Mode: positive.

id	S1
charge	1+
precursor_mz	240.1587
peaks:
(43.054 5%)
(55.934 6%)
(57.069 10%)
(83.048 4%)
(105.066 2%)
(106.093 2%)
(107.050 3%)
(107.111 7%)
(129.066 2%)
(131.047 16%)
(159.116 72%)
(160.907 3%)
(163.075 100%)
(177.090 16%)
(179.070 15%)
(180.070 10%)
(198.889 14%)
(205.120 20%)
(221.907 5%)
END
Losses from the precursor: H2O + NH3 to 205.120. Formula candidates: C13H22NO3+ 0.65. Assuming C13H22NO3+: assigned ions: 177.090 C11H13O2+, 163.075 C10H11O2+, 159.116 C12H15+, 83.048 C5H7O+, 57.069 C4H9+, 43.054 C3H7+. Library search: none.

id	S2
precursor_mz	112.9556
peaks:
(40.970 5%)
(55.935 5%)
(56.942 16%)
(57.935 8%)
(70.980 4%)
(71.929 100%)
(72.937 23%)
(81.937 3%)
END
Reads as inorganic or metal-containing ion. Confidence 0.80.

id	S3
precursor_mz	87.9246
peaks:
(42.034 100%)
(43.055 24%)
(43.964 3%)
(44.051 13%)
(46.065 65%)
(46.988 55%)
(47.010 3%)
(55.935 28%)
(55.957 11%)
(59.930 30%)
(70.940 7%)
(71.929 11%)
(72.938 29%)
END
Losses from the precursor: CO to 59.930. No formula scored well. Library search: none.

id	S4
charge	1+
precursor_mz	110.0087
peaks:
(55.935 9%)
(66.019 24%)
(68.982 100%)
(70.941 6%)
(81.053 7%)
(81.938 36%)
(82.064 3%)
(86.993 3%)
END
Reads as inorganic or metal-containing ion. Confidence 0.80.

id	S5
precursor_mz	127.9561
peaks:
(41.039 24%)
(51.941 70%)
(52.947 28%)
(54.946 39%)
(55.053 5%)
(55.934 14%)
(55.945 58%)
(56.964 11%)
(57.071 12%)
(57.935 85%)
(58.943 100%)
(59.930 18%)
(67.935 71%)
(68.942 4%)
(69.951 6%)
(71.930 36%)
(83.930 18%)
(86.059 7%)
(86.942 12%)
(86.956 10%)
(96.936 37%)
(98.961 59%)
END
Reads as inorganic or metal-containing ion. Confidence 0.80.

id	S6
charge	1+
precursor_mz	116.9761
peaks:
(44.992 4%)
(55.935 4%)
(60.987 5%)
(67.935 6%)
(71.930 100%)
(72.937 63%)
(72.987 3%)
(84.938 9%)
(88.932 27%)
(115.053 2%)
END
Reads as inorganic or metal-containing ion. Confidence 0.80.

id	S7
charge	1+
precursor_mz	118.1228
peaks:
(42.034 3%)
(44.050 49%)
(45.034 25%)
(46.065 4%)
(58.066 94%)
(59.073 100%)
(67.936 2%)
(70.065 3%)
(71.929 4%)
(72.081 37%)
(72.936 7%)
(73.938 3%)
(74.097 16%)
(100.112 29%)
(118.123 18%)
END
Likely N,N-Diethylethanolamine, CCN(CC)CCO (C6H15NO, [M+H]+). Likely class: Organonitrogen compounds. Confidence 0.80.
Candidates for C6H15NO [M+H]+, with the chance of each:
- N,N-Diethylethanolamine, CCN(CC)CCO: 0.80
- none of these: 0.20
Peak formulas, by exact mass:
- 118.123 precursor
- 100.112 C6H14N+
- 74.097 C4H12N+
- 72.081 C4H10N+
- 58.066 C3H8N+
- 45.034 C2H5O+
- 44.050 C2H6N+

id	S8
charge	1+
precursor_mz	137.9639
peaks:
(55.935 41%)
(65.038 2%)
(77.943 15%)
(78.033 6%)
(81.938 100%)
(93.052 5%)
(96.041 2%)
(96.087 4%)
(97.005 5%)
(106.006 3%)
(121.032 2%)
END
Reads as inorganic or metal-containing ion. Confidence 0.80.

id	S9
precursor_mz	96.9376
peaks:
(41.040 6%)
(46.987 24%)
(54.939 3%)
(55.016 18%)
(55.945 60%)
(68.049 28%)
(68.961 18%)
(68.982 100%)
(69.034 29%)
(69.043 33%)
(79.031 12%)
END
No formula scored well. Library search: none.

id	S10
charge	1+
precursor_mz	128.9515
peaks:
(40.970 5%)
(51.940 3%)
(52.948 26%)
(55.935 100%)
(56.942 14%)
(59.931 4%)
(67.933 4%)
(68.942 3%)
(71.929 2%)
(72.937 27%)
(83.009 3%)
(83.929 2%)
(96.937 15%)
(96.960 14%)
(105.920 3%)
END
Reads as inorganic or metal-containing ion. Confidence 0.80.

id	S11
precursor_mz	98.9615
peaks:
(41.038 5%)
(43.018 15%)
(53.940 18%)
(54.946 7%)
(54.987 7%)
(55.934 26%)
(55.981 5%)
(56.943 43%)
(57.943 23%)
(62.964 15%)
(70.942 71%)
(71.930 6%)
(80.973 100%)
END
Reads as inorganic or metal-containing ion. Confidence 0.80.

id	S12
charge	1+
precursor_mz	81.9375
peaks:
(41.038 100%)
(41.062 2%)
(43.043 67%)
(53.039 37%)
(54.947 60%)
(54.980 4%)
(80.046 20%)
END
No formula scored well. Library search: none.

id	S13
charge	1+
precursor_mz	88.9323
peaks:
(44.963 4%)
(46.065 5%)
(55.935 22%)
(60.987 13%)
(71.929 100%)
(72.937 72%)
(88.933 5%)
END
Reads as inorganic or metal-containing ion. Confidence 0.80.

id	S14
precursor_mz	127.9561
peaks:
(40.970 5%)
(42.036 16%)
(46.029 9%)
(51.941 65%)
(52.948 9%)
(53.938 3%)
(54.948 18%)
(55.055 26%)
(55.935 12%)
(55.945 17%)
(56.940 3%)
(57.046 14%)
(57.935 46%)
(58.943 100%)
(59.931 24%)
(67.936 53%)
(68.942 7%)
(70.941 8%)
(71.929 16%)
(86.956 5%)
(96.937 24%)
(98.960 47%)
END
Reads as inorganic or metal-containing ion. Confidence 0.80.

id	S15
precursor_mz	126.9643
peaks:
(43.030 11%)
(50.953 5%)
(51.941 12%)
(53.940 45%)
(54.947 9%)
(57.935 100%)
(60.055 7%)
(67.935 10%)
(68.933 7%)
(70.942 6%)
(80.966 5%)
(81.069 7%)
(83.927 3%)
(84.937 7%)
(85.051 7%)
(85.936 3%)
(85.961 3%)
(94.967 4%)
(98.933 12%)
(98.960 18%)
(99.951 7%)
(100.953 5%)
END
Reads as inorganic or metal-containing ion. Confidence 0.80.

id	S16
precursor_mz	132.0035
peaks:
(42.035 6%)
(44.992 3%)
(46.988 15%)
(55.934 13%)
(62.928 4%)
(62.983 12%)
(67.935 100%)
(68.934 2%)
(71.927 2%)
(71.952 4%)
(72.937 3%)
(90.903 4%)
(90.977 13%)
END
Reads as inorganic or metal-containing ion. Confidence 0.80.

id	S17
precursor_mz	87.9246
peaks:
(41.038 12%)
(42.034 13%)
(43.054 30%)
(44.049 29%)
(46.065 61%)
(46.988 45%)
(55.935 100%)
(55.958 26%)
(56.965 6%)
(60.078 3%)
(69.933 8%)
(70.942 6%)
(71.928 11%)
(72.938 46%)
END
No formula scored well. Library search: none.

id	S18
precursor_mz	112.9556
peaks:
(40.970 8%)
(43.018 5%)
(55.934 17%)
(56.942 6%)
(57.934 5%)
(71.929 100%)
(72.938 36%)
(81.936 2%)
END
Reads as inorganic or metal-containing ion. Confidence 0.80.

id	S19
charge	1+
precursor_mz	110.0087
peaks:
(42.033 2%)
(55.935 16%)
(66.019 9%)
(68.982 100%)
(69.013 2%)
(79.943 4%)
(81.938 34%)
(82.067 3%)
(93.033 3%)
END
Reads as inorganic or metal-containing ion. Confidence 0.80.

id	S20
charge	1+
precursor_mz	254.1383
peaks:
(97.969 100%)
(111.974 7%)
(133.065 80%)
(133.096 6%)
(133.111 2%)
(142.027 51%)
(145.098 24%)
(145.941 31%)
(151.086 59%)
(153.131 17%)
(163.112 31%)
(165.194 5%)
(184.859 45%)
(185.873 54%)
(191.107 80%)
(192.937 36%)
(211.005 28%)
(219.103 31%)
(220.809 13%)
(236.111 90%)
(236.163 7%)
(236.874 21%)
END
Ion formula probably C13H20NO4+. Much of the strong signal is not assigned to this ion.

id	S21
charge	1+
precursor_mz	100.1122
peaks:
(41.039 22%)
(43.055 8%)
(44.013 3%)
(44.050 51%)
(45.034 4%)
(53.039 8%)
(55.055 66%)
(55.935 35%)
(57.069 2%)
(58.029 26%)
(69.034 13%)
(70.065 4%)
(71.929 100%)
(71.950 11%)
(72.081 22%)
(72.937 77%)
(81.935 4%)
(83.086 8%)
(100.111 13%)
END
C6H14N+; most likely C6H13N as [M+H]+. No structure assigned. Much of the strong signal is not assigned to this ion.

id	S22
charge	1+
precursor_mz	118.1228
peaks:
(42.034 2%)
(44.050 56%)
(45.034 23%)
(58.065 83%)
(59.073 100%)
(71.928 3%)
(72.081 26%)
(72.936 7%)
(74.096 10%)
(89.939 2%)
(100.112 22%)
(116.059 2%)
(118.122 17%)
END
Likely N,N-Diethylethanolamine, CCN(CC)CCO (C6H15NO, [M+H]+). Likely class: Organonitrogen compounds. Confidence 0.80.
Candidates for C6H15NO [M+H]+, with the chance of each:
- N,N-Diethylethanolamine, CCN(CC)CCO: 0.80
- none of these: 0.20
Peak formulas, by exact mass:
- 118.122 precursor
- 100.112 C6H14N+
- 74.096 C4H12N+
- 72.081 C4H10N+
- 58.065 C3H8N+
- 45.034 C2H5O+
- 44.050 C2H6N+

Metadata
Species: Homo sapiens
Instrument: 6545 Q-TOF LC/MS
Data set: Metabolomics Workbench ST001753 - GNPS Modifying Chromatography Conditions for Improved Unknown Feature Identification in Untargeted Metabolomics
